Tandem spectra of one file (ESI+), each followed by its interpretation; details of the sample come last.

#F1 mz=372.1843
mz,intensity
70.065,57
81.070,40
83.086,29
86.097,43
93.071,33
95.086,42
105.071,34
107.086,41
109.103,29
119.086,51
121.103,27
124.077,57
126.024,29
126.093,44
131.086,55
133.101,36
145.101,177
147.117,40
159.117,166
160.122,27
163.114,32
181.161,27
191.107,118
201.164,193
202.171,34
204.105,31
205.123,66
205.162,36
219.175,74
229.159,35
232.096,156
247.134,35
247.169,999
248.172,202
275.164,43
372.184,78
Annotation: Tentative composition C18H30NO5S+. Confidence 0.54. RT 191 s.
Peak formulas, by exact mass: 372.184 C18H30NO5S+ (precursor); 275.164 C17H23O3+ (loss of CH7NO2S); 247.169 C16H23O2+; 219.175 C15H23O+; 205.123 C13H17O2+; 201.164 C15H21+; 191.107 C12H15O2+; 159.117 C12H15+; 147.117 C11H15+; 145.101 C11H13+; 131.086 C10H11+; 119.086 C9H11+; 107.086 C8H11+; 95.086 C7H11+; 86.097 C5H12N+; 70.065 C4H8N+

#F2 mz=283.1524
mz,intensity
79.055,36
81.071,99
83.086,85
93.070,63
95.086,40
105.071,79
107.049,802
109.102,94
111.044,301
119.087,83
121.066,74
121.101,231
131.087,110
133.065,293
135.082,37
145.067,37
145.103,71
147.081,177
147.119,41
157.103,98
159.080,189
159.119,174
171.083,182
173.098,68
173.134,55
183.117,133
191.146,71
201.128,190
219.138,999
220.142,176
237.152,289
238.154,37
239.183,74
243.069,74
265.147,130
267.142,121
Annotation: C15H23O5+; most likely C15H22O5 as [M+H]+. No structure assigned. Confidence 0.89. RT 193 s.
Peak formulas, by exact mass: 219.138 C14H19O2+ (loss of CH2O2 + H2O); 201.128 C14H17O+ (loss of CH6O4); 183.117 C14H15+; 147.081 C10H11O+; 133.065 C9H9O+; 121.101 C9H13+; 121.066 C8H9O+; 111.044 C6H7O2+; 107.049 C7H7O+; 95.086 C7H11+; 93.070 C7H9+; 83.086 C6H11+; 81.071 C6H9+

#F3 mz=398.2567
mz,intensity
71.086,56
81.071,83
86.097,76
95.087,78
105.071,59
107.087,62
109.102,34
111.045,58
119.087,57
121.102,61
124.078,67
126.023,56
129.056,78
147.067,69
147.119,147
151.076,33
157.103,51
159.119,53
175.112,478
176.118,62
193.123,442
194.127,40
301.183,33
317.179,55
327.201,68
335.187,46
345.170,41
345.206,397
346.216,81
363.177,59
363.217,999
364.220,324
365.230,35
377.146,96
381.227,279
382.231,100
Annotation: Tentative composition C21H36NO6+. Confidence 0.69. RT 190 s.
Peak formulas, by exact mass: 381.227 C21H33O6+ (loss of NH3); 363.217 C21H31O5+ (loss of H2O + NH3); 345.206 C21H29O4+ (loss of 2 H2O + NH3); 335.187 C19H27O5+ (loss of C2H9NO); 193.123 C12H17O2+; 175.112 C12H15O+; 95.087 C7H11+; 81.071 C6H9+; 71.086 C5H11+
Candidates for C21H32O6 [M+NH4]+, with the chance of each: 1,11-bis(6-oxooxan-3-yl)undecane-4,8-dione, O=C(CCCC(=O)CCCC1CCC(=O)OC1)CCCC1CCC(=O)OC1 0.08; 1,11-bis(2-oxooxan-3-yl)undecane-4,8-dione, O=C(CCCC(=O)CCCC1CCCOC1=O)CCCC1CCCOC1=O 0.06; 1,11-bis(2-oxooxan-4-yl)undecane-4,8-dione, O=C(CCCC(=O)CCCC1CCOC(=O)C1)CCCC1CCOC(=O)C1 0.05; 1,11-bis(6-oxooxan-2-yl)undecane-4,8-dione, O=C(CCCC(=O)CCCC1CCCC(=O)O1)CCCC1CCCC(=O)O1 0.05; not listed 0.76

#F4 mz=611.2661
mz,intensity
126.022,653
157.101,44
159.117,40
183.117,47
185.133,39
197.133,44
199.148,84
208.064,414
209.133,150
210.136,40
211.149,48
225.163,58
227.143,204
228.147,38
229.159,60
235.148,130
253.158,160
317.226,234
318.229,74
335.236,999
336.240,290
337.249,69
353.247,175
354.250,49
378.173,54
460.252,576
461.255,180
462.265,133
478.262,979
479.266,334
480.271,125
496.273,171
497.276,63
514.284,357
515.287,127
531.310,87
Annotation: C26H47N2O10S2+; most likely C26H43NO10S2 as [M+NH4]+. No structure assigned. Likely class: Steroids and steroid derivatives. Confidence 0.84. RT 193 s.
Peak formulas, by exact mass: 531.310 C26H47N2O7S+ (loss of SO3); 514.284 C26H44NO7S+ (loss of H3NO3S); 478.262 C22H40NO10+; 460.252 C22H38NO9+; 337.249 C19H33N2O3+; 229.159 C16H21O+; 227.143 C16H19O+; 225.163 C17H21+; 211.149 C16H19+; 208.064 C7H14NO4S+; 199.148 C15H19+; 197.133 C15H17+; 183.117 C14H15+; 159.117 C12H15+; 157.101 C12H13+; 126.022 C2H8NO3S+

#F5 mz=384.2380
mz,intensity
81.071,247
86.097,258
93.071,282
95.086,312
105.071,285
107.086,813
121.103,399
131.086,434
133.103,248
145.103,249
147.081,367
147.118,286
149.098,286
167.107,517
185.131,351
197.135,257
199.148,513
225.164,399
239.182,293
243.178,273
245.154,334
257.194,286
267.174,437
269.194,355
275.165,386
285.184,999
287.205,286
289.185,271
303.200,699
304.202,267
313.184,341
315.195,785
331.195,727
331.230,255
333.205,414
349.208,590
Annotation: Composition C20H34NO6+; not identified further. RT 189 s.

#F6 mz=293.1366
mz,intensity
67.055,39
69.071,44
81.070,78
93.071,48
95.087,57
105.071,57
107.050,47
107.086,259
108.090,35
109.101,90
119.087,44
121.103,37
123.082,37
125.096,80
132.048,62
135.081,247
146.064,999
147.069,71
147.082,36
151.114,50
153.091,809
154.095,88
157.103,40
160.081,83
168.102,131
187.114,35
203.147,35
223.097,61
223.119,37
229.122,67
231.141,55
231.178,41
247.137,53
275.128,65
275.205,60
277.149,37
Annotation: Tentative composition C16H21O5+. A better scan would help confirm this. Confidence 0.60. RT 190 s.
Peak formulas, by exact mass: 275.128 C16H19O4+ (loss of H2O); 229.122 C15H17O2+ (loss of CH2O2 + H2O); 223.097 C12H15O4+ (loss of C4H6O); 153.091 C9H13O2+; 135.081 C9H11O+; 125.096 C8H13O+; 109.101 C8H13+; 107.086 C8H11+; 95.087 C7H11+; 93.071 C7H9+; 81.070 C6H9+; 69.071 C5H9+

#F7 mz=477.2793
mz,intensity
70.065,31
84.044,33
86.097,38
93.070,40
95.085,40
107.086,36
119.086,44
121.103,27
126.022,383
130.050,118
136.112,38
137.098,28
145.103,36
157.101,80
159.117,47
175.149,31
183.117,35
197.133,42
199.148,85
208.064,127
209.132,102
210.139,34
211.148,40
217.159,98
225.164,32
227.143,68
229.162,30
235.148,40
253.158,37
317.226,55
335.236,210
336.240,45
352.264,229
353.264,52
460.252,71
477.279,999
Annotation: Mass differences fit NH3 to 460.252. Small ions: 159.117 C12H15+, 157.101 C12H13+, 136.112 C9H14N+, 130.050 C5H8NO3+, 119.086 C9H11+, 107.086 C8H11+, 95.085 C7H11+, 93.070 C7H9+, 86.097 C5H12N+, 84.044 C4H6NO+, 70.065 C4H8N+. Ranked ion formulas (unconfirmed): C26H41N2O4S+ (100% of fragment height). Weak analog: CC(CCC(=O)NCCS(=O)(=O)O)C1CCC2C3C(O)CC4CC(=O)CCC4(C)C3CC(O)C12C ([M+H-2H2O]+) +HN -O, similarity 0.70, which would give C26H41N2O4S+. RT 191 s.

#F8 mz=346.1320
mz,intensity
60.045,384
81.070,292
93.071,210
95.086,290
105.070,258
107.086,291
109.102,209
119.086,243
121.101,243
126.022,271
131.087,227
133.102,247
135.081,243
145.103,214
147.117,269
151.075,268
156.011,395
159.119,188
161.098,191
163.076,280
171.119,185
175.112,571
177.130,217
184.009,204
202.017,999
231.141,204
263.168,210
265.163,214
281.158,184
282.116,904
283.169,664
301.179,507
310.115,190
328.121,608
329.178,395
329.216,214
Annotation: Tentative composition C15H24NO6S+. Confidence 0.70. RT 190 s.
Peak formulas, by exact mass: 328.121 C15H22NO5S+ (loss of H2O); 282.116 C14H20NO3S+ (loss of CH2O2 + H2O); 231.141 C12H23O2S+; 202.017 C7H8NO4S+; 175.112 C12H15O+; 171.119 C10H19S+; 163.076 C10H11O2+; 156.011 C6H6NO2S+; 151.075 C9H11O2+; 147.117 C11H15+; 135.081 C9H11O+; 133.102 C10H13+; 126.022 C2H8NO3S+; 121.101 C9H13+; 119.086 C9H11+; 107.086 C8H11+; 105.070 C8H9+; 95.086 C7H11+; 93.071 C7H9+; 81.070 C6H9+; 60.045 C2H6NO+

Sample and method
Organism: Mus musculus
Acquired on: Q-Exactive
Preparation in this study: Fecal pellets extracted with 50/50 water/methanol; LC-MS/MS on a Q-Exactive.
This injection: setting: In chamber; medium: high-fat diet; cage: 9; material: feces; latitude and longitude as deposited: 32.84 N, 117.26 W; genotype: LDLR knockout; extract: 50/50 water/methanol; dose: 4 weeks; treatment: intermittent hypoxia (IHH); time: collection 2
Title: Mouse Fecal Metabolites
